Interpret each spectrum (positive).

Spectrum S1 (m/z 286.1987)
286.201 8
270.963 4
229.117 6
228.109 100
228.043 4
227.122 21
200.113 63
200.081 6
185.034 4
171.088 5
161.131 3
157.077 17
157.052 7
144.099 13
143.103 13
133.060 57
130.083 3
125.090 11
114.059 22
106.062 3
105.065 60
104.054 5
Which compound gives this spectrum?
Ion formula probably C15H28NO4+. A better scan would help confirm this. Much of the strong signal is not assigned to this ion. Elutes at 4.1 min.

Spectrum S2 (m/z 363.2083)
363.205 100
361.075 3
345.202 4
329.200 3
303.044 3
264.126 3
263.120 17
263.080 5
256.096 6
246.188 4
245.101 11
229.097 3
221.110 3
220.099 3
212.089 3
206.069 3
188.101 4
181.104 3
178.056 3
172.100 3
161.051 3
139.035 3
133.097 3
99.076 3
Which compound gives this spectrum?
Ion formula probably C23H32KO+. This ion alone may not settle the call. Elutes at 4.6 min.

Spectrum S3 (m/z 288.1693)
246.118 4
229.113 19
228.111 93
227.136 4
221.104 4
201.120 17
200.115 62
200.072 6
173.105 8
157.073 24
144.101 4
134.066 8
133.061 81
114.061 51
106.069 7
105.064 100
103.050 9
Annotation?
Composition C16H22N3O2+; not identified further. A better scan would help confirm this. Much of the strong signal is not assigned to this ion. Elutes at 4.2 min.

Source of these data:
Source given for the study: animalia
Instrument: maXis
Preparation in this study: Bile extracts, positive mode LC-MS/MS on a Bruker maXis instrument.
This injection: method: positive mode LC-MS/MS, maXis; material: bile
Title: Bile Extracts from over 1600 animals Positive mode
